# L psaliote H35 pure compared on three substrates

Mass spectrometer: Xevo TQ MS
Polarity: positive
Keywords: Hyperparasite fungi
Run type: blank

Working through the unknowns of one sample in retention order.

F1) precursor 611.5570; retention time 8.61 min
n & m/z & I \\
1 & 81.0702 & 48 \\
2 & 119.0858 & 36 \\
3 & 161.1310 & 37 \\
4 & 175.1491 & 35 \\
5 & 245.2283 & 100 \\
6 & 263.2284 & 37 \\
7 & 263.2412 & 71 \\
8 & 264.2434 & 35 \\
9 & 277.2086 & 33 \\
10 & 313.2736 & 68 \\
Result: Tentative composition C45H71+.

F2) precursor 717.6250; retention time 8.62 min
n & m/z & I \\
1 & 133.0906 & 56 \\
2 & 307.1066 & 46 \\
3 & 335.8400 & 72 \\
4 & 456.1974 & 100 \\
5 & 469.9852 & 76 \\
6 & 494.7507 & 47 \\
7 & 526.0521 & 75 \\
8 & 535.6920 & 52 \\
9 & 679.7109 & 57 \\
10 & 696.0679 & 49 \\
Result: Tentative composition C42H85O8+. This scan alone may not settle the call. Much of the strong signal is not assigned to this ion.

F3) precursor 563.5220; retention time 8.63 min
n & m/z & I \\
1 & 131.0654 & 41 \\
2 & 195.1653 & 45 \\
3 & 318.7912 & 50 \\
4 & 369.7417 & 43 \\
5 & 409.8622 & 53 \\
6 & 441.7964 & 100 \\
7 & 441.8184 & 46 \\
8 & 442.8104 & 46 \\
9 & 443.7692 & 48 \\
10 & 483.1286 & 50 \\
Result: Reads as inorganic or metal-containing ion. Confidence 0.65.

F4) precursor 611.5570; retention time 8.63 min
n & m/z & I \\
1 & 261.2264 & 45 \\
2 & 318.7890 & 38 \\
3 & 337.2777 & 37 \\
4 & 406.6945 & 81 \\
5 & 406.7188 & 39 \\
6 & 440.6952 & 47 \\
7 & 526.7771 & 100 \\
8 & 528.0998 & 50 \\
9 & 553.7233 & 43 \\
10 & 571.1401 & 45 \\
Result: Reads as inorganic or metal-containing ion. Confidence 0.65.

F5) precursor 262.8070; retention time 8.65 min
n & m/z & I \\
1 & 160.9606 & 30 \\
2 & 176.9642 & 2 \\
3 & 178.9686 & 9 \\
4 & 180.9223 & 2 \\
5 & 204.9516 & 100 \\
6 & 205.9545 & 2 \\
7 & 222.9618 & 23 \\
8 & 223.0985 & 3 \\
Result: Reads as inorganic or metal-containing ion. Confidence 0.80.

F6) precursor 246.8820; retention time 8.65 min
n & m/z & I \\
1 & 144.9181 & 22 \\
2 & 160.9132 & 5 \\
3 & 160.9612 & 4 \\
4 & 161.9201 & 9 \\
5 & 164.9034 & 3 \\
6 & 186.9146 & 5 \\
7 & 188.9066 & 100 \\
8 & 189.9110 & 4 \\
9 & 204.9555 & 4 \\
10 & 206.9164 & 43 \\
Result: Reads as inorganic or metal-containing ion. Confidence 0.80.

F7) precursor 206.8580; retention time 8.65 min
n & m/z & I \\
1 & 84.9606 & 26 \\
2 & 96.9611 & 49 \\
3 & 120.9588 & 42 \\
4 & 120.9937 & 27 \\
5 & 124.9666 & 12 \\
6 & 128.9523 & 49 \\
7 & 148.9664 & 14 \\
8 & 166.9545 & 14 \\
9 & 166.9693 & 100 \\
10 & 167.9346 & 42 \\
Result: Reads as inorganic or metal-containing ion. Confidence 0.65.

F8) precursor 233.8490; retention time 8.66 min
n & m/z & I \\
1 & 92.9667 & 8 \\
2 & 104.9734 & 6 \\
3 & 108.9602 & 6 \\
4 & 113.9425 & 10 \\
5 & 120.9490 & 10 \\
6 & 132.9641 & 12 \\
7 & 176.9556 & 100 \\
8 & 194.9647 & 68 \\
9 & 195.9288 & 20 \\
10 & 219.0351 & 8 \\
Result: Reads as inorganic or metal-containing ion. Confidence 0.80.
